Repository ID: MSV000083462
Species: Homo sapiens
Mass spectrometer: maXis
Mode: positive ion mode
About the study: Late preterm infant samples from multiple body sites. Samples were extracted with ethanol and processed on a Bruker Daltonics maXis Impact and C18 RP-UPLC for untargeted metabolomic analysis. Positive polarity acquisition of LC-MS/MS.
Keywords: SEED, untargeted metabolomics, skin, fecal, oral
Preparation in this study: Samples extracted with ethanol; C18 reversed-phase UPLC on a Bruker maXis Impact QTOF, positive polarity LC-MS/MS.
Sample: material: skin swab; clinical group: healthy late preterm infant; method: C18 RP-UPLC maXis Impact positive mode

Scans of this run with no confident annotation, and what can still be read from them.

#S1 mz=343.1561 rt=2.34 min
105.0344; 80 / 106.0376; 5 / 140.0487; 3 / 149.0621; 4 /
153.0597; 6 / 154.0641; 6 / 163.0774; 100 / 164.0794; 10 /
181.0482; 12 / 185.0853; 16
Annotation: Likely Di(propylene glycol) dibenzoate, CC(COCC(C)OC(=O)c1ccccc1)OC(=O)c1ccccc1 or a close isomer (C20H22O5, [M+H]+). (p = 0.74).
Chance of each structure for C20H22O5 [M+H]+: Di(propylene glycol) dibenzoate, CC(COCC(C)OC(=O)c1ccccc1)OC(=O)c1ccccc1 (41%); 2-(2-benzoyloxypropoxy)propyl benzoate, CC(COC(=O)c1ccccc1)OCC(C)OC(=O)c1ccccc1 (19%); 3-(3-benzoyloxypropoxy)propyl benzoate, O=C(OCCCOCCCOC(=O)c1ccccc1)c1ccccc1 (9%); 2-(1-benzoyloxypropan-2-yloxy)propyl benzoate, CC(COC(=O)c1ccccc1)OC(C)COC(=O)c1ccccc1 (7%); none of these (24%)

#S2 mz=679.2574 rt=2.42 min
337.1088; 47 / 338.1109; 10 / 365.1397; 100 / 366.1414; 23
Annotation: Tentative formulas, best first: C40H39O10+, score 0.14.

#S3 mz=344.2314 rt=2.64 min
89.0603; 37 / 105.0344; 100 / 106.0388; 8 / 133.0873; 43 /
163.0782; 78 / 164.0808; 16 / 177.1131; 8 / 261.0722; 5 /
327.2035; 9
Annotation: Likely heptaethylene glycol, OCCOCCOCCOCCOCCOCCOCCO (C14H30O8, [M+NH4]+). Likely class: Organooxygen compounds. (p = 0.89).
Chance of each structure for C14H30O8 [M+NH4]+: heptaethylene glycol, OCCOCCOCCOCCOCCOCCOCCO (89%); none of these (11%)

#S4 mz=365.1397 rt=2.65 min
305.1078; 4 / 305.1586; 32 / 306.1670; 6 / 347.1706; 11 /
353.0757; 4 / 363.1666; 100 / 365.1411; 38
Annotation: Best ion formula, uncertain: C20H22NaO5+. Another ion of the same compound would help confirm this. Much of the strong signal is not assigned to this ion.

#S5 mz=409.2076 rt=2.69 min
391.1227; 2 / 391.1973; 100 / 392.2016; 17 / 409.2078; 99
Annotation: Losses from the precursor: H2O to 391.1973. Tentative formulas, best first: C23H26FN4O2+, score 0.46.

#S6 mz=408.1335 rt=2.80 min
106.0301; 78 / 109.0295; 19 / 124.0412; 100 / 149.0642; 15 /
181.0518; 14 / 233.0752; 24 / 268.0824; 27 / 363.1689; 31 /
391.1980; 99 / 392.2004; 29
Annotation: Best ion formula, uncertain: C19H22NO9+. A better scan would help confirm this. (p = 0.68)

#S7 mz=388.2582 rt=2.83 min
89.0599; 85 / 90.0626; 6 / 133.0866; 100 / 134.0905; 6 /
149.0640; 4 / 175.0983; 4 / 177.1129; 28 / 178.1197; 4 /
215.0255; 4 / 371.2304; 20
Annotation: Losses from the precursor: NH3 to 371.2304. Likely Octaethylene glycol, OCCOCCOCCOCCOCCOCCOCCOCCO (C16H34O9, [M+NH4]+). Likely class: Organooxygen compounds. (p = 0.89).
Chance of each structure for C16H34O9 [M+NH4]+: Octaethylene glycol, OCCOCCOCCOCCOCCOCCOCCOCCO (89%); none of these (11%)

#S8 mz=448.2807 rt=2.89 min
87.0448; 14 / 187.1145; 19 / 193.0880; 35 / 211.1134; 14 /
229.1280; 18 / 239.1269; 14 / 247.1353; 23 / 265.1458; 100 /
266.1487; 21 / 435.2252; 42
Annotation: Best ion formula, uncertain: C19H38N5O7+. Another ion of the same compound would help confirm this.

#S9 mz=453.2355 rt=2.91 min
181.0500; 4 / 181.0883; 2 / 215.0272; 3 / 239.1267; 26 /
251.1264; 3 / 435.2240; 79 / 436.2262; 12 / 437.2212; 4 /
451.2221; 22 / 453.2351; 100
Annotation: Losses from the precursor: H2O to 435.2240. Ion C19H34N4NaO7+, likely [M+Na]+ of C19H34N4O7; structure open. Another ion of the same compound would help confirm this. (p = 0.78)

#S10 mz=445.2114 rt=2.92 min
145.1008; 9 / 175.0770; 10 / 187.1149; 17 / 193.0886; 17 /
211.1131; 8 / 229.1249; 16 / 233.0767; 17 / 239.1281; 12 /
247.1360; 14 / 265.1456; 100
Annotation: Losses from the precursor: C6H12O6 to 265.1456. Main product ions: 265.1456 C15H21O4+, 247.1360 C15H19O3+, 229.1249 C15H17O2+, 193.0886 C11H13O3+. Tentatively dihydrophaseic acid 4-O-glucoside, CC(C=CC1(O)C2(C)COC1(C)CC(OC1OC(CO)C(O)C(O)C1O)C2)=CC(=O)O or a related isomer (C21H32O10, [M+H]+). (p = 0.67).
Chance of each structure for C21H32O10 [M+H]+: dihydrophaseic acid 4-O-glucoside, CC(C=CC1(O)C2(C)COC1(C)CC(OC1OC(CO)C(O)C(O)C1O)C2)=CC(=O)O (67%); CC1C2(OC3OC(CO)C(O)C(O)C3O)CC34CC(=O)OC3(CC(O)C4C)C1(C)CO2 (9%); none of these (24%)

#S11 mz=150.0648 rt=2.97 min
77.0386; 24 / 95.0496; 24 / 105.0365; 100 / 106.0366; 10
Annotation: Best ion formula, uncertain: C7H8N3O+. A better scan would help confirm this. Much of the strong signal is not assigned to this ion.

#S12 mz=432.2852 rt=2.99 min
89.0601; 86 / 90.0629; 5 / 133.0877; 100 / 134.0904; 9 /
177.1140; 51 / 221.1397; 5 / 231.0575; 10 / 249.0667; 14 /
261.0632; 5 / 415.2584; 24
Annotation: Losses from the precursor: NH3 to 415.2584. Likely Nonaethylene glycol, OCCOCCOCCOCCOCCOCCOCCOCCOCCO (C18H38O10, [M+NH4]+). (p = 0.85).
Chance of each structure for C18H38O10 [M+NH4]+: Nonaethylene glycol, OCCOCCOCCOCCOCCOCCOCCOCCOCCO (85%); none of these (15%)

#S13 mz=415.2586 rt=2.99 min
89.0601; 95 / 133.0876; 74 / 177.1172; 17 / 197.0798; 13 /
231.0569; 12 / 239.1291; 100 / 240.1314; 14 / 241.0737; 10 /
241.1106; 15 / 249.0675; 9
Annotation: The ion is C18H39O10+. A better scan would help confirm this. (p = 0.92)

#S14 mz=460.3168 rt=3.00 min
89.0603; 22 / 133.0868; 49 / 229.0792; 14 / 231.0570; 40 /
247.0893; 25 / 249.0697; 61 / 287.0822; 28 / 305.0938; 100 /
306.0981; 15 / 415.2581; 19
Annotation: Losses from the precursor: C2H7N to 415.2581. Best ion formula, uncertain: C20H46NO10+. A better scan would help confirm this.

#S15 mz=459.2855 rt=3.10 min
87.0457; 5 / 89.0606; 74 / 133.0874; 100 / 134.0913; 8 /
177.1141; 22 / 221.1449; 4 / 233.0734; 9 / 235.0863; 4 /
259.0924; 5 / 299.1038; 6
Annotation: Likely decaethylene glycol, OCCOCCOCCOCCOCCOCCOCCOCCOCCOCCO (C20H42O11, [M+H]+). (p = 0.86).
Chance of each structure for C20H42O11 [M+H]+: decaethylene glycol, OCCOCCOCCOCCOCCOCCOCCOCCOCCOCCO (86%); none of these (14%)

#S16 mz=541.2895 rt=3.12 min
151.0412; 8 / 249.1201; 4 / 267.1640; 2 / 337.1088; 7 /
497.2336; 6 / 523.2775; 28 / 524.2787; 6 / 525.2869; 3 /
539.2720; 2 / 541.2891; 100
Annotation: Losses from the precursor: H2O to 523.2775. Tentative formulas, best first: C25H41N4O9+, score 0.10.

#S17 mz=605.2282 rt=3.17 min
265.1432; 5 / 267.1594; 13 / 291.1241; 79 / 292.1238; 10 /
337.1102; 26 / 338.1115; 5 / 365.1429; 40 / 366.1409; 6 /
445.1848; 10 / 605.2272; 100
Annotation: Likely Lyoniresinol 9'-glucoside, COc1cc(C2c3c(cc(OC)c(O)c3OC)CC(CO)C2COC2OC(CO)C(O)C(O)C2O)cc(OC)c1O or a close isomer (C28H38O13, [M+Na]+). (p = 0.74).
Chance of each structure for C28H38O13 [M+Na]+: Lyoniresinol 9'-glucoside, COc1cc(C2c3c(cc(OC)c(O)c3OC)CC(CO)C2COC2OC(CO)C(O)C(O)C2O)cc(OC)c1O (74%); Lyoniresinol 9-glucoside, COc1cc(C2c3c(cc(OC)c(O)c3OC)CC(COC3OC(CO)C(O)C(O)C3O)C2CO)cc(OC)c1O (3%); none of these (23%)

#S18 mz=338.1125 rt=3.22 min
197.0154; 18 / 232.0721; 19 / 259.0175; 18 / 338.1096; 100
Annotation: Best ion formula, uncertain: C18H18NaO5+. The selected precursor is its M+1 isotope peak.

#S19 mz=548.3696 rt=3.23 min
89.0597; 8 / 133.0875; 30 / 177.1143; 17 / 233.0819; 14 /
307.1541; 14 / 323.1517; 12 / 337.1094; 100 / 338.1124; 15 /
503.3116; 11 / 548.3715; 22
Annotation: Losses from the precursor: C2H7N to 503.3116. Best ion formula, uncertain: C24H54NO12+. A better scan would help confirm this. Much of the strong signal is not assigned to this ion.

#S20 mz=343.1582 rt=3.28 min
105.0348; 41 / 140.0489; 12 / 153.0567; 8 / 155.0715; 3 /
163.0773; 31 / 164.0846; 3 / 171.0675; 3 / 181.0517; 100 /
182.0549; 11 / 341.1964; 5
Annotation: Best ion formula, uncertain: C20H23O5+. (p = 0.70).
Chance of each structure for C20H22O5 [M+H]+: Di(propylene glycol) dibenzoate, CC(COCC(C)OC(=O)c1ccccc1)OC(=O)c1ccccc1 (13%); 2-(2-benzoyloxypropoxy)propyl benzoate, CC(COC(=O)c1ccccc1)OCC(C)OC(=O)c1ccccc1 (7%); none of these (80%)

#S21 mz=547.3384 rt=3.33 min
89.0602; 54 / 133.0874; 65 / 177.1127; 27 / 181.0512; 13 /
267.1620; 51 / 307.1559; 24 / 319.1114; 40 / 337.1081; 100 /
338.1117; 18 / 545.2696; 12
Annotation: The ion is C24H51O13+. Likely class: Organooxygen compounds. A better scan would help confirm this. (p = 0.92)

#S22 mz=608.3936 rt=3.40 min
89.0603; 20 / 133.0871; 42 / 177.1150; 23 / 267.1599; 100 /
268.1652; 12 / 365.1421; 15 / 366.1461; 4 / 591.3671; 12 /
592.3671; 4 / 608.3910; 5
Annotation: Losses from the precursor: NH3 to 591.3671. Best ion formula, uncertain: C26H58NO14+. A better scan would help confirm this. (p = 0.71)

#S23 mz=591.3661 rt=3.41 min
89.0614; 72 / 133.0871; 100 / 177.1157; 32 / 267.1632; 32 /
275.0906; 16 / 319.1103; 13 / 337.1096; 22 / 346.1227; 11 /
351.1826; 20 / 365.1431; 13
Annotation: Likely HO-PEG13-OH, OCCOCCOCCOCCOCCOCCOCCOCCOCCOCCOCCOCCOCCO (C26H54O14, [M+H]+). A better scan would help confirm this. (p = 0.77).
Chance of each structure for C26H54O14 [M+H]+: HO-PEG13-OH, OCCOCCOCCOCCOCCOCCOCCOCCOCCOCCOCCOCCOCCO (77%); none of these (23%)

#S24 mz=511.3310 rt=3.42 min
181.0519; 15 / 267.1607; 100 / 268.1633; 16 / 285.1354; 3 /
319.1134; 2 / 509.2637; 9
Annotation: Best ion formula, uncertain: C26H48NaO8+. A better scan would help confirm this. (p = 0.88)

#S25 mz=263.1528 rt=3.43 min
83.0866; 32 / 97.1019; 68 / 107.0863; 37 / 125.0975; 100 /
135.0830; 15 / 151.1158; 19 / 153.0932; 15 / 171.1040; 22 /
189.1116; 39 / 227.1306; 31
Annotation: Losses from the precursor: 2 H2O to 227.1306. By mass alone: 107.0863 C8H11+, 97.1019 C7H13+, 83.0866 C6H11+.

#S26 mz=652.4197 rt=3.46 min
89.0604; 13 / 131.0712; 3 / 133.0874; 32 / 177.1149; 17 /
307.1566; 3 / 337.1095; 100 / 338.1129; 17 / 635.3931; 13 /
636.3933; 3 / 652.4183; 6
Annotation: Losses from the precursor: NH3 to 635.3931. Best ion formula, uncertain: C28H62NO15+.

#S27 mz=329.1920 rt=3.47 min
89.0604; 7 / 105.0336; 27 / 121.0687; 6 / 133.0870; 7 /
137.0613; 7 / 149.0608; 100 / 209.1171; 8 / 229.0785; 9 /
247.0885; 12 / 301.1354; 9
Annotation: Best ion formula, uncertain: C17H29O6+. Another ion of the same compound would help confirm this. (p = 0.78)

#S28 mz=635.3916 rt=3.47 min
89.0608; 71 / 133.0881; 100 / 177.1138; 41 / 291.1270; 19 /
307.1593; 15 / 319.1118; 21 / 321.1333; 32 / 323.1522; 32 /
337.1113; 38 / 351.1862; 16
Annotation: Peaks explained: 323.1522 C17H23O6+, 321.1333 C17H21O6+, 177.1138 C8H17O4+, 133.0881 C6H13O3+, 89.0608 C4H9O2+. Likely HO-PEG14-OH, OCCOCCOCCOCCOCCOCCOCCOCCOCCOCCOCCOCCOCCOCCO (C28H58O15, [M+H]+). Likely class: Organooxygen compounds. (p = 0.79).
Chance of each structure for C28H58O15 [M+H]+: HO-PEG14-OH, OCCOCCOCCOCCOCCOCCOCCOCCOCCOCCOCCOCCOCCOCCO (79%); none of these (21%)

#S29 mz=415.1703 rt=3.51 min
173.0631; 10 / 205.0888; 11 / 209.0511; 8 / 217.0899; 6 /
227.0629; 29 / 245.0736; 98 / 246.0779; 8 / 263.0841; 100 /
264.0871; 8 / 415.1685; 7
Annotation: Tentative formulas, best first: C22H27N2O4S+, score 0.39.

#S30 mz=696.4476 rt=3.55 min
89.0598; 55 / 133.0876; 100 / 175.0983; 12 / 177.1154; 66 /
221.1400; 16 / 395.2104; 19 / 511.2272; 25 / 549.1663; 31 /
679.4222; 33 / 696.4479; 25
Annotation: Losses from the precursor: NH3 to 679.4222. By mass alone: 89.0598 C4H9O2+. Tentative formulas, best first: C36H62N3O10+, score 0.09.
